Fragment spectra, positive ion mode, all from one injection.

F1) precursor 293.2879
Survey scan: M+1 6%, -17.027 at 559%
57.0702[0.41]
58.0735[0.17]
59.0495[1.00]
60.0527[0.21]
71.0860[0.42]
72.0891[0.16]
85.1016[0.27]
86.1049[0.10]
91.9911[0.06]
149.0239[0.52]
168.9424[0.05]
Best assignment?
Ion C16H38NO3+, likely [M+NH4]+ of C16H34O3; structure open. The selected precursor is its M+1 isotope peak. (p = 0.89). RT 17.8 min. Collision energy 35.

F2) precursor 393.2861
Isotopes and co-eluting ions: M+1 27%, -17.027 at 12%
71.0283[0.06]
112.8962[0.08]
142.1722[0.07]
154.0247[0.06] [C5H4N3O3+]
164.1204[0.06]
262.2690[0.06]
330.6867[0.07]
376.2612[1.00] [C21H34N3O3+ (NH3 lost)]
What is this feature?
Tentative composition C21H37N4O3+. A better scan would help confirm this. (p = 0.87). RT 17.8 min. Collision energy 35.

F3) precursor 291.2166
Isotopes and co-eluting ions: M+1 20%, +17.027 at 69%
52.0008[0.49]
57.0337[0.84] [C3H5O+]
59.0495[1.00] [C3H7O+]
99.0186[0.55]
What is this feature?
Tentative composition C15H31O5+. (p = 0.89). RT 17.8 min. Collision energy 35.
Ranked candidates: 10% 2-[2-[2-(2-prop-2-enoxypropoxy)propoxy]propoxy]propan-1-ol, C=CCOC(C)COC(C)COC(C)COC(C)CO as [M+H]+; 4% PPG (5), CC(O)COC(C)COC(C)COC(C)COC(C)CO as [M+H-H2O]+; 86% something else

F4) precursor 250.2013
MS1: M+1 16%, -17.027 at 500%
52.0413[0.05]
57.0339[1.00] [C3H5O+]
59.0495[0.35] [C3H7O+]
77.0106[0.07]
81.0700[0.06] [C6H9+]
94.9300[0.09]
99.0809[0.12] [C6H11O+]
115.0758[0.08] [C6H11O2+]
152.1783[0.06]
157.1230[0.19] [C9H17O2+ (C3H11NO2 lost)]
176.8760[0.11]
199.0105[0.06]
220.1204[0.07]
Annotation?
Tentative composition C12H28NO4+. (p = 0.67). RT 17.8 min. Collision energy 35.
Ranked candidates for C12H24O4 [M+NH4]+: 31% C=CCOCC(C)OCC(C)OCC(C)O; 5% 2-[2-(2-prop-2-enoxypropoxy)propoxy]propan-1-ol, C=CCOC(C)COC(C)COC(C)CO; 64% something else

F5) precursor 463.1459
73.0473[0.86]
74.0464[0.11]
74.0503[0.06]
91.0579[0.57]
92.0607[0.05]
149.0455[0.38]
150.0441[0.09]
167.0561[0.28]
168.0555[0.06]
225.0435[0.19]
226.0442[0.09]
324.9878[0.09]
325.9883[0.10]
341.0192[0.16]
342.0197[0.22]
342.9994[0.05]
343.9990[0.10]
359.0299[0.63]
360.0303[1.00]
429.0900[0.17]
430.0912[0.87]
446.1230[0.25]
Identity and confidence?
Reads as siloxane background ion. (p = 0.95). RT 17.8 min. Collision energy 35.

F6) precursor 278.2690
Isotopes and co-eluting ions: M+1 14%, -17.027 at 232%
57.0703[0.29] [C4H9+]
59.0495[1.00] [C3H7O+]
71.0860[0.31] [C5H11+]
85.1016[0.23] [C6H13+]
103.0759[0.62] [C5H11O2+]
121.0865[0.12] [C5H13O3+]
149.0240[0.11]
219.0573[0.04]
Identity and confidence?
Tentatively 1-[2-(2-methoxyethoxy)ethoxy]decane, CCCCCCCCCCOCCOCCOC or a related isomer (C15H32O3, [M+NH4]+). Class: Organooxygen compounds. (p = 0.52). RT 17.8 min. Collision energy 35.
Ranked candidates for C15H32O3 [M+NH4]+: 52% 1-[2-(2-methoxyethoxy)ethoxy]decane, CCCCCCCCCCOCCOCCOC; 4% 2-(1-decoxypropan-2-yloxy)ethanol, CCCCCCCCCCOCC(C)OCCO; 44% something else

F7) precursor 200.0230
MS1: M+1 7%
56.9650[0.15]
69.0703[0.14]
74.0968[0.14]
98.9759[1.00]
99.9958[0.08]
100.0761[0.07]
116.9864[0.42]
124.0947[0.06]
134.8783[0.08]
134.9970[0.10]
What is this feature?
Reads as inorganic or metal-containing ion. (p = 0.80). RT 17.8 min. Collision energy 35.

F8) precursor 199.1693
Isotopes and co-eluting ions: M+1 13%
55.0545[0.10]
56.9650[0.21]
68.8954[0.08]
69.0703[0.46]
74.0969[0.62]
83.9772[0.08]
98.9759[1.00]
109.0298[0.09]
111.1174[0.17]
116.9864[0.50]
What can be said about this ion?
Tentative composition C12H23O2+. Some main peaks are unassigned, so the spectrum may be mixed. RT 17.8 min. Collision energy 35.

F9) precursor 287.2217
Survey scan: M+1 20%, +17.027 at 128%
69.0701[1.00] [C5H9+]
94.9298[0.60]
111.1171[0.94] [C8H15+]
112.8960[0.50]
Annotation?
Likely 2,2,4-Trimethyl-1,3-pentadienol diisobutyrate, CC(C)C(=O)OCC(C)(C)C(OC(=O)C(C)C)C(C)C (C16H30O4, [M+H]+). (p = 0.88). RT 17.8 min. Collision energy 35.
Ranked candidates for C16H30O4 [M+H]+: 88% 2,2,4-Trimethyl-1,3-pentadienol diisobutyrate, CC(C)C(=O)OCC(C)(C)C(OC(=O)C(C)C)C(C)C; 12% something else

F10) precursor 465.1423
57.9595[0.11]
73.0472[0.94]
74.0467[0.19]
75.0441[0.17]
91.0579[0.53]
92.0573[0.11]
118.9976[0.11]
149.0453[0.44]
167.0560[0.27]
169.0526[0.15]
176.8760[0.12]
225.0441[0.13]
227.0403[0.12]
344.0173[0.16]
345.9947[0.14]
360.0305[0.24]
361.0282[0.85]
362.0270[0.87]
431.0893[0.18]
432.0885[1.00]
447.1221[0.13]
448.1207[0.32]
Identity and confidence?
Reads as metal adduct ion. (p = 0.81). RT 17.8 min. Collision energy 35.

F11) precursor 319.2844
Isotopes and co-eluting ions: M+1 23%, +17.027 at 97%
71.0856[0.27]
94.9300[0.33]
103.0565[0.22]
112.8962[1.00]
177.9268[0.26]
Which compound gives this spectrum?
Tentative composition C18H39O4+. This ion alone may not settle the call. Some main peaks are unassigned, so the spectrum may be mixed. RT 17.8 min. Collision energy 35.

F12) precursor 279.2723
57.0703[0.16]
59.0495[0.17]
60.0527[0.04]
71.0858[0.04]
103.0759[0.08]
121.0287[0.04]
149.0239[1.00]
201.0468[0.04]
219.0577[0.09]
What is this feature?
Ion formula C15H36NO3+; adduct and structure open. The selected precursor is its M+1 isotope peak. The spectrum may be mixed. RT 17.8 min. Collision energy 35.

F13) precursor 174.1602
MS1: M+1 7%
58.0655[0.10] [C3H8N+]
72.0448[0.07] [C3H6NO+]
100.0762[1.00] [C5H10NO+ (C3H10N2 lost)]
156.1501[0.07] [C8H18N3+ (H2O lost)]
157.1342[0.08] [C8H17N2O+ (NH3 lost)]
174.1608[0.19] [precursor]
Identity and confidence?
Tentatively N-[3-(3-aminopropylamino)propyl]acetamide, CC(=O)NCCCNCCCN (C8H19N3O, [M+H]+). Class: Carboxylic acids and derivatives. (p = 0.52). RT 17.8 min. Collision energy 35.
Ranked candidates for C8H19N3O [M+H]+: 52% N-[3-(3-aminopropylamino)propyl]acetamide, CC(=O)NCCCNCCCN; 48% something else

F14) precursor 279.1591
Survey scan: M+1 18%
57.0703[0.17] [C4H9+]
59.0496[0.30] [C3H7O+]
60.0527[0.04]
71.0859[0.08] [C5H11+]
85.1017[0.06] [C6H13+]
103.0759[0.16] [C5H11O2+]
104.0791[0.03]
121.0287[0.05] [C7H5O2+]
121.0862[0.04] [C5H13O3+]
149.0240[1.00] [C8H5O3+]
201.0471[0.05]
219.0575[0.09]
Annotation?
Ion C16H23O4+, likely [M+H]+ of C16H22O4; structure open. Class: Benzene and substituted derivatives. (p = 0.87). RT 17.8 min. Collision energy 35.
Ranked candidates for C16H22O4 [M+H]+: 25% Dibutyl phthalate, CCCCOC(=O)c1ccccc1C(=O)OCCCC; 8% Octyl hydrogen phthalate, CCCCCCCCOC(=O)c1ccccc1C(=O)O; 6% Diisobutyl phthalate, CC(C)COC(=O)c1ccccc1C(=O)OCC(C)C; 61% something else

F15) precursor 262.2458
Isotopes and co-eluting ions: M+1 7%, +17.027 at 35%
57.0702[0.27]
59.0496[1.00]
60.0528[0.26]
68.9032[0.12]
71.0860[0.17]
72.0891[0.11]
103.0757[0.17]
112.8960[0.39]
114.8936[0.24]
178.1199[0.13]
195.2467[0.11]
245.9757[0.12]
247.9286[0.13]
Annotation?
Ion formula C15H33O3+; adduct and structure open. The selected precursor is its M+1 isotope peak. RT 17.8 min. Collision energy 35.

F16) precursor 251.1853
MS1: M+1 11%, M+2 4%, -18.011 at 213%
57.0338[0.15] [C3H5O+]
59.0496[1.00] [C3H7O+]
64.9905[0.06]
77.0002[0.05]
88.9758[0.05]
96.1153[0.06]
110.0306[0.05]
117.0912[0.05] [C6H13O2+]
176.8761[0.09]
Identity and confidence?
Tentatively Tetrapropylene glycol, CC(O)COC(C)COC(C)COC(C)CO (C12H26O5, [M+H]+). Class: Organooxygen compounds. (p = 0.52). RT 17.8 min. Collision energy 35.
Ranked candidates for C12H26O5 [M+H]+: 52% Tetrapropylene glycol, CC(O)COC(C)COC(C)COC(C)CO; 6% CC(O)COC(C)COCC(C)OCC(C)O; 5% 1-[2-[2-(2-hydroxypropoxy)propoxy]propoxy]propan-2-ol, CC(O)COCC(C)OCC(C)OCC(C)O; 5% CC(O)COCC(C)OC(C)COCC(C)O; 5% 3-[3-[3-(3-hydroxypropoxy)propoxy]propoxy]propan-1-ol, OCCCOCCCOCCCOCCCO; 27% something else

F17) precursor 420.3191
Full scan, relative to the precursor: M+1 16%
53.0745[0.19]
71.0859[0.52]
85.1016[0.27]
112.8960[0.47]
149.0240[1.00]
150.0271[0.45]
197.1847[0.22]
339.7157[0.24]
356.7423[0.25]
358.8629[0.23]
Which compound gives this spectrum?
Ion formula C26H43O4+; adduct and structure open. The selected precursor is its M+1 isotope peak. RT 17.9 min. Collision energy 35.

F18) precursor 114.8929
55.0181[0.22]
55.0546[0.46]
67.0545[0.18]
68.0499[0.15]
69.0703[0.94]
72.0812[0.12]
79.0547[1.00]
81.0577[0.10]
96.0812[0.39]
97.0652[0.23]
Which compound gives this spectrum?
Not annotated. The spectrum may be mixed. RT 17.9 min. Collision energy 35.

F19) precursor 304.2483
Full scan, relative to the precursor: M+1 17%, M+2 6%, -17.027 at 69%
54.0182[0.04]
55.0545[0.07] [C4H7+]
56.0434[0.03]
69.0703[0.99] [C5H9+]
82.8755[0.03]
106.9172[0.04]
111.1173[1.00] [C8H15+]
112.8959[0.04]
114.8933[0.06]
130.9500[0.04]
136.8252[0.03]
147.1012[0.03]
157.0636[0.03]
161.0670[0.04]
199.1700[0.13] [C12H23O2+]
239.0696[0.04]
Which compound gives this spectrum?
Likely 2,2,4-Trimethyl-1,3-pentadienol diisobutyrate, CC(C)C(=O)OCC(C)(C)C(OC(=O)C(C)C)C(C)C (C16H30O4, [M+NH4]+). Class: Carboxylic acids and derivatives. (p = 0.90). RT 17.9 min. Collision energy 35.
Ranked candidates for C16H30O4 [M+NH4]+: 90% 2,2,4-Trimethyl-1,3-pentadienol diisobutyrate, CC(C)C(=O)OCC(C)(C)C(OC(=O)C(C)C)C(C)C; 10% something else

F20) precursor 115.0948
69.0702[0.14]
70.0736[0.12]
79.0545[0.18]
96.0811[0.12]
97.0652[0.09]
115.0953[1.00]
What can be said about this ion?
Tentatively Caprolactam, OC1=NCCCCC1 (C6H11NO, [M+H]+). The selected precursor is its M+1 isotope peak. (p = 0.68) The spectrum may be mixed. RT 17.9 min. Collision energy 35.

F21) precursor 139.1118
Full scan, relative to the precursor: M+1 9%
69.0340[1.00] [C4H5O+ (C5H10 lost)]
83.0496[0.13] [C5H7O+ (C4H8 lost)]
111.1134[0.09]
136.0590[0.09]
139.1124[0.95] [precursor]
Annotation?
Tentatively Isophorone, CC1=CC(=O)CC(C)(C)C1 or a related isomer (C9H14O, [M+H]+). (p = 0.53). RT 17.9 min. Collision energy 35.
Ranked candidates for C9H14O [M+H]+: 48% Isophorone, CC1=CC(=O)CC(C)(C)C1; 3% 5-methylocta-2,7-dien-4-one, C=CCC(C)C(=O)C=CC; 49% something else

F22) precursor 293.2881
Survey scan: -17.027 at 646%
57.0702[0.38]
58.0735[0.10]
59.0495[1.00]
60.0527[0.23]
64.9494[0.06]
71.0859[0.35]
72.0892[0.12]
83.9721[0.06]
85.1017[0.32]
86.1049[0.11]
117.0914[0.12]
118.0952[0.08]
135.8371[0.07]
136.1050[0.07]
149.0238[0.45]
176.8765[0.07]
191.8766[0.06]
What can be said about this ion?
Ion C16H38NO3+, likely [M+NH4]+ of C16H34O3; structure open. The selected precursor is its M+1 isotope peak. (p = 0.89). RT 17.9 min. Collision energy 35.

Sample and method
Organism or sample type: Vibrio cholerae
Instrument: Thermo Fusion Orbitrap
Material: bacterial cells
Method: hilic pos
Strain: N16961 background
Run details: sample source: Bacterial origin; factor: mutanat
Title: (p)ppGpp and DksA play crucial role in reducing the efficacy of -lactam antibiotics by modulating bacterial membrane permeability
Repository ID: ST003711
